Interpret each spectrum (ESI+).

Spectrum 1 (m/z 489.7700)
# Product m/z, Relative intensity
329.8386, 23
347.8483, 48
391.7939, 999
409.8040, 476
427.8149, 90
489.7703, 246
Likely inorganic or metal-containing ion. Estimated probability 0.80. Retention 43 s.

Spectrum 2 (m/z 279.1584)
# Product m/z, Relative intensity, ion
96.8658, 39, 
109.1007, 66, C8H13+
149.0229, 999, C8H5O3+
158.9212, 79, 
180.9038, 417, 
201.0457, 73, 
222.8666, 48, 
229.9234, 100, 
239.9201, 79, 
260.8613, 458, 
Likely formula C16H22O4 ([M+H]+, ion C16H23O4+). Likely class: Benzene and substituted derivatives. Estimated probability 0.85. Retention 51 s.
Chance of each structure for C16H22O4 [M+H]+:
  Dibutyl phthalate, CCCCOC(=O)c1ccccc1C(=O)OCCCC, p=0.30
  MEHP, CCCCC(CC)COC(=O)c1ccccc1C(=O)O, p=0.11
  Diisobutyl phthalate, CC(C)COC(=O)c1ccccc1C(=O)OCC(C)C, p=0.10
  Octyl hydrogen phthalate, CCCCCCCCOC(=O)c1ccccc1C(=O)O, p=0.06
  not listed, p=0.43

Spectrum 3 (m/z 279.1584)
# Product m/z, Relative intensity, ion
123.0803, 38, 
140.0987, 38, 
149.0231, 999, C8H5O3+
154.1756, 38, 
158.9206, 74, 
159.0560, 32, 
180.9040, 434, 
180.9314, 46, 
229.9223, 92, 
239.9218, 71, 
251.1618, 33, 
260.8613, 509, 
261.2169, 45, 
277.2592, 39, 
Likely formula C16H22O4 ([M+H]+, ion C16H23O4+). Likely class: Benzene and substituted derivatives. A better scan would help confirm this. Estimated probability 0.90. Retention 19 s.
Chance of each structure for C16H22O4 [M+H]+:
  Dibutyl phthalate, CCCCOC(=O)c1ccccc1C(=O)OCCCC, p=0.29
  Diisobutyl phthalate, CC(C)COC(=O)c1ccccc1C(=O)OCC(C)C, p=0.09
  MEHP, CCCCC(CC)COC(=O)c1ccccc1C(=O)O, p=0.06
  Octyl hydrogen phthalate, CCCCCCCCOC(=O)c1ccccc1C(=O)O, p=0.04
  not listed, p=0.52

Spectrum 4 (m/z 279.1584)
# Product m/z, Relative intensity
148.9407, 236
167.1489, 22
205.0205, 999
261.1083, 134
Tentative composition C16H23O4+. A better scan would help confirm this. Some main peaks are unassigned, so the spectrum may be mixed. Retention 43 s.

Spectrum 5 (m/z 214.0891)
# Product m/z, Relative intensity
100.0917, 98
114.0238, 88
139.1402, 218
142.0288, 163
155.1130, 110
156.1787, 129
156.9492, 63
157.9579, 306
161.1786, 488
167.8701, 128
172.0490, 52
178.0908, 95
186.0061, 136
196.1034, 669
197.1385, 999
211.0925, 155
Tentative composition C10H16NO2S+. A better scan would help confirm this. Some main peaks are unassigned, so the spectrum may be mixed. Retention 11 s.

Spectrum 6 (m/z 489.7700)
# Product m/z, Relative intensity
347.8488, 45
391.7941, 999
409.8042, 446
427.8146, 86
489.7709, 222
Likely inorganic or metal-containing ion. Estimated probability 0.80. Retention 32 s.

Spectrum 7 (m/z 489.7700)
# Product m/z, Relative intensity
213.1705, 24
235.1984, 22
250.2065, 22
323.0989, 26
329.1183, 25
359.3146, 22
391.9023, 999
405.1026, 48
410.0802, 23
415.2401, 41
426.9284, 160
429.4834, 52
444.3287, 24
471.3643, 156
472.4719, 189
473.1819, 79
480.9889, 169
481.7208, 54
Likely inorganic or metal-containing ion. A better scan would help confirm this. Estimated probability 0.78. Retention 56 s.

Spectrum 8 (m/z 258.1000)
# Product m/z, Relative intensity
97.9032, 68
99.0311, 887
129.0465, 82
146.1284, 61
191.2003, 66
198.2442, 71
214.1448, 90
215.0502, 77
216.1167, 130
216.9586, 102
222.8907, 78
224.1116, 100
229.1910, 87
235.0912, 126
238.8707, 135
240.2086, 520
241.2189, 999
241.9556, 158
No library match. Formula: undetermined. Precursor loses H2S to 224.1116. Small ions: 146.1284 C6H16N3O+. Retention 61 s.

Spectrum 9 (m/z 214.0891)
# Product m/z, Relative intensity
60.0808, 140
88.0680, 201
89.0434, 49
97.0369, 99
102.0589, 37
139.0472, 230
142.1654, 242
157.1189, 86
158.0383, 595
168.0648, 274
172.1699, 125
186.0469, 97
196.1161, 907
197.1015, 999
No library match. Formula: undetermined. Small ions: 60.0808 C3H10N+. Retention 34 s.

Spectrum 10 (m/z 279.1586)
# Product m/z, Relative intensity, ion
97.0161, 37, 
127.8633, 39, 
146.1161, 46, 
149.0232, 999, C8H5O3+
158.9211, 94, 
163.1110, 68, C11H15O+
179.8327, 39, 
180.9040, 401, 
218.8928, 47, 
229.9252, 71, 
254.1391, 42, 
260.8619, 494, 
Tentative composition C16H23O4+. A better scan would help confirm this. Estimated probability 0.81. Retention 30 s.

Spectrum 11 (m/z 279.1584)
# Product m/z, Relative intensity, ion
93.9253, 36, 
120.9665, 41, 
123.1166, 49, C9H15+
137.0961, 54, C9H13O+
149.0231, 999, C8H5O3+
157.1041, 33, 
158.9232, 52, 
169.8506, 40, 
180.9038, 345, 
200.9349, 40, 
220.7609, 35, 
229.9234, 97, 
243.1436, 47, 
260.8607, 498, 
261.1795, 49, 
261.2187, 69, 
Likely formula C16H22O4 ([M+H]+, ion C16H23O4+). Likely class: Benzene and substituted derivatives. A better scan would help confirm this. Estimated probability 0.92. Retention 42 s.
Chance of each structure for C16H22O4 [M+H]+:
  Dibutyl phthalate, CCCCOC(=O)c1ccccc1C(=O)OCCCC, p=0.30
  Diisobutyl phthalate, CC(C)COC(=O)c1ccccc1C(=O)OCC(C)C, p=0.06
  MEHP, CCCCC(CC)COC(=O)c1ccccc1C(=O)O, p=0.04
  not listed, p=0.60

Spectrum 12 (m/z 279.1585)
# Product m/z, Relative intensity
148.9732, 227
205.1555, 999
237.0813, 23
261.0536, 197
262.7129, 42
Tentative composition C16H23O4+. A better scan would help confirm this. Some main peaks are unassigned, so the spectrum may be mixed. Retention 10 s.

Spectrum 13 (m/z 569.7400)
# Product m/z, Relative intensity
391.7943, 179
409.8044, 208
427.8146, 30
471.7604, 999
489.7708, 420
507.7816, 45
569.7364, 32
Likely inorganic or metal-containing ion. Estimated probability 0.80. Retention 28 s.

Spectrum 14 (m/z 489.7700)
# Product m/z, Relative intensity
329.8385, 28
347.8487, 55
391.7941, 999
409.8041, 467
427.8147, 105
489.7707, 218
Likely inorganic or metal-containing ion. Estimated probability 0.80. Retention 8 s.

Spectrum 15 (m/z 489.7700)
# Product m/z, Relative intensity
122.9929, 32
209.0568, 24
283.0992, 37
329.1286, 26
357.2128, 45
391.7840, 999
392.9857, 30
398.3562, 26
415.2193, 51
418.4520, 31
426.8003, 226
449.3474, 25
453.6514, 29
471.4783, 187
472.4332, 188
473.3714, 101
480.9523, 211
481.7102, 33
Likely inorganic or metal-containing ion. A better scan would help confirm this. Estimated probability 0.78. Retention 21 s.

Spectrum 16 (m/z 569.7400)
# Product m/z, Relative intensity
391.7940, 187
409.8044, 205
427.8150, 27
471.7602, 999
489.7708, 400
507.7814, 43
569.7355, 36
Likely inorganic or metal-containing ion. Estimated probability 0.80. Retention 53 s.

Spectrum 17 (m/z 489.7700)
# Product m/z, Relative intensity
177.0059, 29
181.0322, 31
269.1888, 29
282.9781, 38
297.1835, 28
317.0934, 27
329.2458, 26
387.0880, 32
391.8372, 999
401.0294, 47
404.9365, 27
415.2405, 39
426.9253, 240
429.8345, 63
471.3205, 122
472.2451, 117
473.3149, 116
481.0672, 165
Likely inorganic or metal-containing ion. A better scan would help confirm this. Estimated probability 0.78. Retention 44 s.

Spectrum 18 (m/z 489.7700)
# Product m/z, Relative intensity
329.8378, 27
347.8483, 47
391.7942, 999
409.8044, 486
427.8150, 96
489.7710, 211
Likely inorganic or metal-containing ion. Estimated probability 0.80. Retention 54 s.

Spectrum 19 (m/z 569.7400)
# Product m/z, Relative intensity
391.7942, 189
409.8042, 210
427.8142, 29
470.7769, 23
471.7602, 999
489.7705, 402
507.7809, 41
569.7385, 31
Likely inorganic or metal-containing ion. Estimated probability 0.80. Retention 6 s.

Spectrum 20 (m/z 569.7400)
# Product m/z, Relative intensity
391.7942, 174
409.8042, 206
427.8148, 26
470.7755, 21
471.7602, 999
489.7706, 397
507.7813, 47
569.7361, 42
Likely inorganic or metal-containing ion. Estimated probability 0.80. Retention 40 s.

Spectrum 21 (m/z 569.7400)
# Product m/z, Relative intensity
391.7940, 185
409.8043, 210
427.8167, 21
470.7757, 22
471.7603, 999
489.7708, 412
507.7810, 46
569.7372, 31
Likely inorganic or metal-containing ion. Estimated probability 0.80. Retention 17 s.

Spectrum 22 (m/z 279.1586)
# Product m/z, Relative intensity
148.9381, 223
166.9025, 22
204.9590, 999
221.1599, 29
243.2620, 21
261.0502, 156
Tentative composition C16H23O4+. A better scan would help confirm this. Some main peaks are unassigned, so the spectrum may be mixed. Retention 31 s.

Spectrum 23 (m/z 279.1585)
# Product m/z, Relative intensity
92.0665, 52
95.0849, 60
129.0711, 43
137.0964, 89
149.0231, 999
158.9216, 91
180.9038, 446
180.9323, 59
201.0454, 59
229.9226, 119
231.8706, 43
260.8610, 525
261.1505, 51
Likely formula C16H22O4 ([M+H]+, ion C16H23O4+). Retention 9 s.

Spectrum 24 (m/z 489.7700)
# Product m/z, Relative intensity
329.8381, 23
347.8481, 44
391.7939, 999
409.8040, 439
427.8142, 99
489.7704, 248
Likely inorganic or metal-containing ion. Estimated probability 0.80. Retention 20 s.

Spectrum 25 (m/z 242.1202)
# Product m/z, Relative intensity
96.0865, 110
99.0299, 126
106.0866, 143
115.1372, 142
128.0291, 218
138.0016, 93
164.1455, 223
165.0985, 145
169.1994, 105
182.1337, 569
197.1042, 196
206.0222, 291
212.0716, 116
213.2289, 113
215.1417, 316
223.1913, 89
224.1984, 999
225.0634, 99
Tentative composition C12H20NO2S+. A better scan would help confirm this. Some main peaks are unassigned, so the spectrum may be mixed. Retention 60 s.

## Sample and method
Species: Homo sapiens
Instrument: LTQ Velos ETD
Material: blood plasma
Method: LC-MS/MS lipidomics positive mode
Clinical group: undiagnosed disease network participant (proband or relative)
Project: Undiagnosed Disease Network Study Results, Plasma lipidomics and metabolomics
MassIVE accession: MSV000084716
